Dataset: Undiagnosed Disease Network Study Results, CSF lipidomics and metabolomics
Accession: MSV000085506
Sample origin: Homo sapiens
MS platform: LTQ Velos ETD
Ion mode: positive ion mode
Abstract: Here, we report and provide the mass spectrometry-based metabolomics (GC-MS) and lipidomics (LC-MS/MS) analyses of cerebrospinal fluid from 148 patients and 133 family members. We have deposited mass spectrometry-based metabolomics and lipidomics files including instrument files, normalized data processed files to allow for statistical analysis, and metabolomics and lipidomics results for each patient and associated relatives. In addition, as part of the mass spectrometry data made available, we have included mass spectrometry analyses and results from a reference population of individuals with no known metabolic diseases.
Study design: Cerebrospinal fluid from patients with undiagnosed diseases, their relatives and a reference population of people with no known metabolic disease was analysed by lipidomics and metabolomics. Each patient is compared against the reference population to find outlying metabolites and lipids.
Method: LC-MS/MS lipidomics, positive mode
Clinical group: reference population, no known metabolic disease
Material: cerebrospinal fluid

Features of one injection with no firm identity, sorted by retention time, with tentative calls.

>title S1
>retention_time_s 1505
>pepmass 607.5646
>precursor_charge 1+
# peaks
(95.085,290) = C7H11+|(97.101,153) = C7H13+|(109.101,209) = C8H13+|(111.117,83) = C8H15+
(123.117,127) = C9H15+|(137.132,62) = C10H17+|(151.148,23) = C11H19+|(249.258,37) = C18H33+
(267.268,134) = C18H35O+|(607.566,999) = C39H75O4+ precursor
Assignment: Ion formula C39H75O4+; adduct and structure open. Likely class: Glycerolipids. (p = 1.00)

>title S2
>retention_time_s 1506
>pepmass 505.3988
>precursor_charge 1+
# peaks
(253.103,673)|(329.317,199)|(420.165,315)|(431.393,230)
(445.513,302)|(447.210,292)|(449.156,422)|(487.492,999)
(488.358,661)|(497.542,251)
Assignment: Ion formula probably C30H53N2O4+. This scan alone may not settle the call.

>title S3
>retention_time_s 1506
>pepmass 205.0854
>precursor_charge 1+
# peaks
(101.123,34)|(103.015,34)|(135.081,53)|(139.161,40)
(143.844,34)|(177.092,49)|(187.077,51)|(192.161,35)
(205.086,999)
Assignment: Ion formula probably C12H13O3+.

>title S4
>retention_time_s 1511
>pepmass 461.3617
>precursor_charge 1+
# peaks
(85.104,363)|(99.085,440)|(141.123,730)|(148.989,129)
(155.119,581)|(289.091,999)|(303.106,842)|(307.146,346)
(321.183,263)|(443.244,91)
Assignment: Ion formula probably C29H49O4+. This scan alone may not settle the call. Much of the strong signal is not assigned to this ion.

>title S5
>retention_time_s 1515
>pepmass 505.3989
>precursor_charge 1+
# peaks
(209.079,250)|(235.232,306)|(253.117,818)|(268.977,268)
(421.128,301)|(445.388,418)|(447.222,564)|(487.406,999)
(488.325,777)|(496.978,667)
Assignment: Ion formula probably C30H53N2O4+. This scan alone may not settle the call.

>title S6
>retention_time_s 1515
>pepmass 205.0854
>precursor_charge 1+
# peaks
(97.119,28)|(145.064,50) = C10H9O+ loss of C2H4O2|(163.075,47) = C10H11O2+ loss of C2H2O|(176.120,40)
(205.086,999) = C12H13O3+ precursor
Assignment: Likely formula C12H12O3 ([M+H]+, ion C12H13O3+). (p = 0.74).
Candidates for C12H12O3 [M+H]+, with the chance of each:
(6,7-dimethyl-1-benzofuran-3-yl) acetate, CC(=O)Oc1coc2c(C)c(C)ccc12 (0.28)
none of these (0.72)

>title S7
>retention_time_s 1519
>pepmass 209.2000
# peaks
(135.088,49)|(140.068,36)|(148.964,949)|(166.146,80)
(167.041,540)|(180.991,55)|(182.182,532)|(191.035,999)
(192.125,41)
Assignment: Ion formula probably C13H25N2+. This scan alone may not settle the call. Much of the strong signal is not assigned to this ion.

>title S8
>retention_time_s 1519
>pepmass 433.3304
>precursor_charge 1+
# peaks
(98.984,374)|(149.023,999) = C8H5O3+|(177.027,47)|(208.952,69)
(210.950,95)
Assignment: Ion formula probably C27H45O4+. (p = 0.58).
Candidates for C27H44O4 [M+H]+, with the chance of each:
2-O-decyl 1-O-nonyl benzene-1,2-dicarboxylate, CCCCCCCCCCOC(=O)c1ccccc1C(=O)OCCCCCCCCC (0.16)
none of these (0.84)

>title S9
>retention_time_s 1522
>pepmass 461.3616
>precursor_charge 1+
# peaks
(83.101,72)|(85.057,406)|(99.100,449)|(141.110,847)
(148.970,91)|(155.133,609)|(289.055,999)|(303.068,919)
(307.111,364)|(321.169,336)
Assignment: Ion formula C29H49O4+; adduct and structure open. This scan alone may not settle the call. Much of the strong signal is not assigned to this ion.

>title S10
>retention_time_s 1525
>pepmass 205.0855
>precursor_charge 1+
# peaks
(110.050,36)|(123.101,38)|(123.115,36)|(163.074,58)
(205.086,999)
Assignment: Ion formula probably C12H13O3+. This scan alone may not settle the call.

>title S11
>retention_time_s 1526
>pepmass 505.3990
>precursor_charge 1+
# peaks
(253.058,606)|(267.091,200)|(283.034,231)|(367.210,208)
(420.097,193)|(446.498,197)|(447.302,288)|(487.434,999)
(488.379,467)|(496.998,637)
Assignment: Ion formula probably C30H53N2O4+. This scan alone may not settle the call.

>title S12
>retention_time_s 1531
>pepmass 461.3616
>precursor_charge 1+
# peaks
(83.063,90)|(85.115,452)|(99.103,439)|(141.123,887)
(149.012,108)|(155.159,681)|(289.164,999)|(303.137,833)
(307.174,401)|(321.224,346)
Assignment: Ion formula probably C29H49O4+. This scan alone may not settle the call. Much of the strong signal is not assigned to this ion.

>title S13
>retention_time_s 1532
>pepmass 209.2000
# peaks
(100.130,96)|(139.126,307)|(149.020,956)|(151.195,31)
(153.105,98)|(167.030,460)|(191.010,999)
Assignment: Ion formula C13H25N2+; adduct and structure open. This scan alone may not settle the call. Much of the strong signal is not assigned to this ion.

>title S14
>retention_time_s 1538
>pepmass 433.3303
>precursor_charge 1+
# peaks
(98.984,385)|(133.086,37)|(149.023,999) = C8H5O3+|(177.025,42)
(208.953,60)|(210.949,92)
Assignment: Ion formula probably C27H45O4+. (p = 0.58).
Candidates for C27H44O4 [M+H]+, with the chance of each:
2-O-decyl 1-O-nonyl benzene-1,2-dicarboxylate, CCCCCCCCCCOC(=O)c1ccccc1C(=O)OCCCCCCCCC (0.16)
none of these (0.84)

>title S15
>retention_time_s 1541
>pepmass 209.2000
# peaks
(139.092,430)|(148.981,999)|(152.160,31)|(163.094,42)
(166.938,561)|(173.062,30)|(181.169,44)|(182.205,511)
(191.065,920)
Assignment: Ion formula C13H25N2+; adduct and structure open. This scan alone may not settle the call. Much of the strong signal is not assigned to this ion.

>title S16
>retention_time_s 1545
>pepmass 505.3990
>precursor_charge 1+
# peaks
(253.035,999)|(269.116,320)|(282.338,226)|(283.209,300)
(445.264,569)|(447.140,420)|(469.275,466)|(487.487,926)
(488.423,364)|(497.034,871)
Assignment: Ion formula probably C30H53N2O4+. This scan alone may not settle the call.

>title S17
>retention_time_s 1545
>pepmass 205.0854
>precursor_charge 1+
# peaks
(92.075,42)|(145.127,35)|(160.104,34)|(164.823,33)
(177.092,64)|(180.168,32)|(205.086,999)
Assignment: Ion formula probably C12H13O3+. This scan alone may not settle the call.

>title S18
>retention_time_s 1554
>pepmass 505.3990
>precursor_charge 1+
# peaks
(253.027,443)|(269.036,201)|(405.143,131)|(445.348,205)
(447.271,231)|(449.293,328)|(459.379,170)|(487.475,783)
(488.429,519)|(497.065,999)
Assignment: Ion formula probably C30H53N2O4+. This scan alone may not settle the call.

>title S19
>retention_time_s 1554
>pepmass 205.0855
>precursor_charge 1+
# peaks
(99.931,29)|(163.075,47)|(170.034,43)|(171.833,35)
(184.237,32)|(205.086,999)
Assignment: Ion formula probably C12H13O3+. This scan alone may not settle the call.

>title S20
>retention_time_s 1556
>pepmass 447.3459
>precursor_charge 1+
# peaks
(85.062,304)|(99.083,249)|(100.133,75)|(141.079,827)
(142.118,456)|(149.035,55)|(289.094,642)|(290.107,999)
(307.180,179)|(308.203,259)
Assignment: Ion formula probably C28H47O4+. This scan alone may not settle the call. Much of the strong signal is not assigned to this ion.

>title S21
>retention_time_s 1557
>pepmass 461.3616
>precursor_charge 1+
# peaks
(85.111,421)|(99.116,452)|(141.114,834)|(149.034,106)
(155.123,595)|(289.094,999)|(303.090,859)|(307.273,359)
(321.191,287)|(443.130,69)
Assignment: Ion formula probably C29H49O4+. This scan alone may not settle the call. Much of the strong signal is not assigned to this ion.

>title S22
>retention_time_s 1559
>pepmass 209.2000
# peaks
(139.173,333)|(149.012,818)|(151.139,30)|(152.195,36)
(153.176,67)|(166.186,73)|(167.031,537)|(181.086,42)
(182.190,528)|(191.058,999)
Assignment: Ion formula C13H25N2+; adduct and structure open. This scan alone may not settle the call. Much of the strong signal is not assigned to this ion.

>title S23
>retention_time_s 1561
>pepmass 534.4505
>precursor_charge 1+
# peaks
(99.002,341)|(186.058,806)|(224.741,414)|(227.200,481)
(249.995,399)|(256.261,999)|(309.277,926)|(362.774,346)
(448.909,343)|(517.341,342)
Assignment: Ion formula probably C33H60NO4+. This scan alone may not settle the call.

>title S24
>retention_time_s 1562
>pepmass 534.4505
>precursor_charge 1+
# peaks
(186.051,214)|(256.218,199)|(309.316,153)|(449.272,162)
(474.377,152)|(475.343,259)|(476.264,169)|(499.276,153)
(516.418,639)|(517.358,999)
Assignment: Ion formula probably C33H60NO4+. This scan alone may not settle the call.

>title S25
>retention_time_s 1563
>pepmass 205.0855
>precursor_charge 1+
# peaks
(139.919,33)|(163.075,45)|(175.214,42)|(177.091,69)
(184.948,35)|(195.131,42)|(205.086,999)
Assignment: Ion formula probably C12H13O3+.

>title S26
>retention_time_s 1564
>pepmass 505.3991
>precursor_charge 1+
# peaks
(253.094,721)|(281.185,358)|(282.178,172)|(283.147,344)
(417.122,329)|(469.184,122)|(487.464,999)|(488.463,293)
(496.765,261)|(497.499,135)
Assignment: Ion formula probably C30H53N2O4+. This scan alone may not settle the call.

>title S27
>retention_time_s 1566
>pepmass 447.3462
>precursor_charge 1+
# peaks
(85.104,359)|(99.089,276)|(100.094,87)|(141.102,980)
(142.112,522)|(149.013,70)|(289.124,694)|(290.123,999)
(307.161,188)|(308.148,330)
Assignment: Ion formula probably C28H47O4+. This scan alone may not settle the call. Much of the strong signal is not assigned to this ion.

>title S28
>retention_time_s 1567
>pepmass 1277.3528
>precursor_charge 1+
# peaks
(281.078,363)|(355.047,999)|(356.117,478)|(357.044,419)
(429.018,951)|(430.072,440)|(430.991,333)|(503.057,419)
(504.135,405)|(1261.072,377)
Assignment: Likely siloxane background ion. This scan alone may not settle the call. (p = 0.93)

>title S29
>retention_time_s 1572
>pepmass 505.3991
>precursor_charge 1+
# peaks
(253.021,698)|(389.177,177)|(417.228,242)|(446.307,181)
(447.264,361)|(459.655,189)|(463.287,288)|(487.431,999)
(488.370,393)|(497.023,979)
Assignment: Ion formula probably C30H53N2O4+. This scan alone may not settle the call.

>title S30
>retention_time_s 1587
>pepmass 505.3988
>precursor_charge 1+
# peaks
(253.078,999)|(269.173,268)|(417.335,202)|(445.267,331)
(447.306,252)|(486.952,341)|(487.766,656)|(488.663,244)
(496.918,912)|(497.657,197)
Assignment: Ion formula probably C30H53N2O4+. This scan alone may not settle the call.

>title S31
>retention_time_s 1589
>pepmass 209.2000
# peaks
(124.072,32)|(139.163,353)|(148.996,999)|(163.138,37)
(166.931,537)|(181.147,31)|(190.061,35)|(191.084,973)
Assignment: Ion formula C13H25N2+; adduct and structure open. This scan alone may not settle the call. Much of the strong signal is not assigned to this ion.

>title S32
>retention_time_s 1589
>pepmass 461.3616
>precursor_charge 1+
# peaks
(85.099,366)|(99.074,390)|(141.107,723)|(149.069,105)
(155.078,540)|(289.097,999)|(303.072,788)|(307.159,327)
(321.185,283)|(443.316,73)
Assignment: Ion formula probably C29H49O4+. This scan alone may not settle the call. Much of the strong signal is not assigned to this ion.

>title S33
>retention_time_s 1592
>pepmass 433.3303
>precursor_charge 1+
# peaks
(98.984,451)|(133.083,337)|(149.023,999) = C8H5O3+|(177.027,43)
(208.952,54)|(210.951,78)
Assignment: Ion formula probably C27H45O4+. (p = 0.58).
Candidates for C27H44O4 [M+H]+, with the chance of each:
2-O-decyl 1-O-nonyl benzene-1,2-dicarboxylate, CCCCCCCCCCOC(=O)c1ccccc1C(=O)OCCCCCCCCC (0.16)
none of these (0.84)

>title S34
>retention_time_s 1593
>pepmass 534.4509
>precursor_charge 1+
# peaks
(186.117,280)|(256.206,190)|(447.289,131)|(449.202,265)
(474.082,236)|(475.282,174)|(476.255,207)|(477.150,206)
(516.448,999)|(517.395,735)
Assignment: Ion formula probably C33H60NO4+. This scan alone may not settle the call.
